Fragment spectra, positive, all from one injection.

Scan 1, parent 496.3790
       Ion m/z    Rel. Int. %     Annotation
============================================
        81.070           2.58
        94.065           3.24
        95.085           5.31       C7H11+
       108.080           3.93
       109.101           3.93
       120.080           3.66
       122.096           5.78      C8H12N+
       134.096           8.45      C9H12N+
       146.096           2.60
       149.132           2.51
       158.097          38.31     C11H12N+
       160.112           3.33
       166.085           3.47
       172.112          21.94     C12H14N+
       174.127           3.15
       205.195           5.54      C15H25+
       226.158           2.68
       240.173           3.49
       378.315         100.00     C27H40N+
       436.317           4.14
Annotation?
Ion C32H50NO3+, likely [M+H]+ of C32H49NO3; structure open. Elutes at 9.1 min.

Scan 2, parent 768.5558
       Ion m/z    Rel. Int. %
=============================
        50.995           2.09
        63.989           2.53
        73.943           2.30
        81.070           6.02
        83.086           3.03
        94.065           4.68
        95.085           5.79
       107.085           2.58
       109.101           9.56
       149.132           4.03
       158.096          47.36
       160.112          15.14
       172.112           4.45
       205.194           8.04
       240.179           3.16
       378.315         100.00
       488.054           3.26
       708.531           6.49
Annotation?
Small ions: 160.112 C11H14N+, 158.096 C11H12N+, 109.101 C8H13+, 95.085 C7H11+, 81.070 C6H9+. Elutes at 9.9 min.

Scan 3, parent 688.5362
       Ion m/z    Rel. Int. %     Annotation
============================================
        60.045          19.31      C2H6NO+
        69.070           6.38        C5H9+
        70.003           5.32
        81.070          11.22        C6H9+
        95.085           8.70       C7H11+
        97.101           9.95       C7H13+
       109.101           8.75       C8H13+
       242.248          32.45    C15H32NO+
       252.269          23.73     C17H34N+
       256.263          10.18    C16H34NO+
       270.280          56.88    C17H36NO+
       288.291           7.42
       494.493         100.00   C32H64NO2+
       512.503          26.07   C32H66NO3+
Annotation?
[M+H]+ of C38H73NO9; a weak lead is alpha-glucuronyl ceramide, CCCCCCCCCCCCCCCC(O)C(COC1OC(C(=O)O)C(O)C(O)C1O)NC(=O)CCCCCCCCCCCCC or something close to it. Class: Sphingolipids. Elutes at 9.2 min.
Possible structures for C38H73NO9 [M+H]+ (probability): 0.29 alpha-glucuronyl ceramide, CCCCCCCCCCCCCCCC(O)C(COC1OC(C(=O)O)C(O)C(O)C1O)NC(=O)CCCCCCCCCCCCC | 0.07 CC(C)CCCCCCCCCCCC(=O)NC(COC1OC(C(=O)O)C(O)C(O)C1O)C(O)CCCCCCCCCCCC(C)C (in silico) | 0.05 CCCCCCCCCCCCCCC(=O)NC(COC1OC(C(=O)O)C(O)C(O)C1O)C(O)CCCCCCCCCCCCCC (in silico) | 0.04 CCCCCCCCCCCCCCCC(=O)NC(COC1OC(C(=O)O)C(O)C(O)C1O)C(O)CCCCCCCCCCCCC | 0.55 none of these

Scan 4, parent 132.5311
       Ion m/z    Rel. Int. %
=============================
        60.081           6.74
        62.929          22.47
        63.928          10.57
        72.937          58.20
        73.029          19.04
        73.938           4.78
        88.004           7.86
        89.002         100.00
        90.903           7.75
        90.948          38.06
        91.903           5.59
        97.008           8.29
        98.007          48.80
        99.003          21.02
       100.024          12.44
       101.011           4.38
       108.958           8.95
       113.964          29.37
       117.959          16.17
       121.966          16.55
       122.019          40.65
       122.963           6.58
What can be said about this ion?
Not annotated. Elutes at 12.0 min.

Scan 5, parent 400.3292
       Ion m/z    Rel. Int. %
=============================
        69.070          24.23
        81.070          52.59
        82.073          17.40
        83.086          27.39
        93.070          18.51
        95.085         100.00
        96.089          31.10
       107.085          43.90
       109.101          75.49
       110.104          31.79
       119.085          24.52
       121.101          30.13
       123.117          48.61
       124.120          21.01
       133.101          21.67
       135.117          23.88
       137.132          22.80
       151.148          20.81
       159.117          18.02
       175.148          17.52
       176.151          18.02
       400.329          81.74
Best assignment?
Ion C27H43O2+, likely [M+H]+ of C27H42O2; structure open. What was isolated is the M+1 isotope of that ion. Elutes at 8.9 min.

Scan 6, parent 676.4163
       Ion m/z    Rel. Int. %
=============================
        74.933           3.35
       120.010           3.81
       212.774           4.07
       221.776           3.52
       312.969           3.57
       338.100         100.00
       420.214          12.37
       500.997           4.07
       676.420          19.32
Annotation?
Candidate ion formulas, none certain: C32H64NNaO10P+ (62% of fragment height). The first would be C32H64NO10P as [M+Na]+. Elutes at 11.7 min.

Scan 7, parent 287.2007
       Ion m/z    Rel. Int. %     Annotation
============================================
        69.070          27.25        C5H9+
        81.070          35.00        C6H9+
        95.086          64.76       C7H11+
       105.070          29.27        C8H9+
       107.085          46.90       C8H11+
       109.101          61.67       C8H13+
       121.101          49.64
       123.117          36.28
       133.101          41.34
       135.117          31.93
       145.101          37.80      C11H13+
       147.080          47.95     C10H11O+
       147.117          30.86      C11H15+
       149.133          35.77      C11H17+
       159.117          73.93      C12H15+
       173.132          49.35      C13H17+
       185.132          47.65      C14H17+
       187.148          32.92      C14H19+
       199.148          61.25      C15H19+
       241.195          73.81      C18H25+
       269.227          93.33
       287.201         100.00    precursor
Annotation?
The ion is C19H27O2+. Elutes at 9.0 min.

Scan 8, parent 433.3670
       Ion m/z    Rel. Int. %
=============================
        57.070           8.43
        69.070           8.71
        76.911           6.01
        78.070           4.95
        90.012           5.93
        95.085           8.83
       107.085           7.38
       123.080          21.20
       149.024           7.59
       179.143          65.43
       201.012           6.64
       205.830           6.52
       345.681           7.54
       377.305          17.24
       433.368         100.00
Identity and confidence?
Precursor loses C4H8 to 377.305. Candidate ion formulas, none certain: C28H49O3+ (62% of fragment height). The first would be C28H48O3 as [M+H]+. If C28H49O3+: main product ions: 377.305 C24H41O3+, 179.143 C12H19O+, 123.080 C8H11O+, 107.085 C8H11+, 95.085 C7H11+, 69.070 C5H9+, 57.070 C4H9+. Elutes at 9.5 min.

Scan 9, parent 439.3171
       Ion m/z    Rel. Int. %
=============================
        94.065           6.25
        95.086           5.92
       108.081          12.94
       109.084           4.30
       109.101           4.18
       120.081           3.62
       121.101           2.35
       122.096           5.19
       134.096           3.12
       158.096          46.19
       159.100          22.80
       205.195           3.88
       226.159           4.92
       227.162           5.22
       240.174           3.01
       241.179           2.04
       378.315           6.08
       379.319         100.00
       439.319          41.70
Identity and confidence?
Small ions: 158.096 C11H12N+, 122.096 C8H12N+, 108.081 C7H10N+, 95.086 C7H11+, 94.065 C6H8N+. Elutes at 9.1 min.

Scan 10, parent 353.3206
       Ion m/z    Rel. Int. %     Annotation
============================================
        69.070          15.65        C5H9+
        81.070          20.10        C6H9+
        83.086          15.22       C6H11+
        95.086          44.75       C7H11+
       109.101          40.87       C8H13+
       119.085          16.87       C9H11+
       121.101          13.89
       123.117          21.31
       133.101          75.49
       137.132          13.71      C10H17+
       145.101          19.20      C11H13+
       147.117          24.72      C11H15+
       159.117          61.96      C12H15+
       161.133          13.33      C12H17+
       163.148          14.62      C12H19+
       173.133          66.55      C13H17+
       175.148          16.24      C13H19+
       177.164          15.47      C13H21+
       187.148          43.85      C14H19+
       189.163          18.12      C14H21+
       201.164          31.88      C15H21+
       353.320         100.00    precursor
Which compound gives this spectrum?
Ion formula probably C26H41+. Possibly formed in the source. Elutes at 8.9 min.

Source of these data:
Source given for the study: environmental samples
MS platform: Q Exactive
Preparation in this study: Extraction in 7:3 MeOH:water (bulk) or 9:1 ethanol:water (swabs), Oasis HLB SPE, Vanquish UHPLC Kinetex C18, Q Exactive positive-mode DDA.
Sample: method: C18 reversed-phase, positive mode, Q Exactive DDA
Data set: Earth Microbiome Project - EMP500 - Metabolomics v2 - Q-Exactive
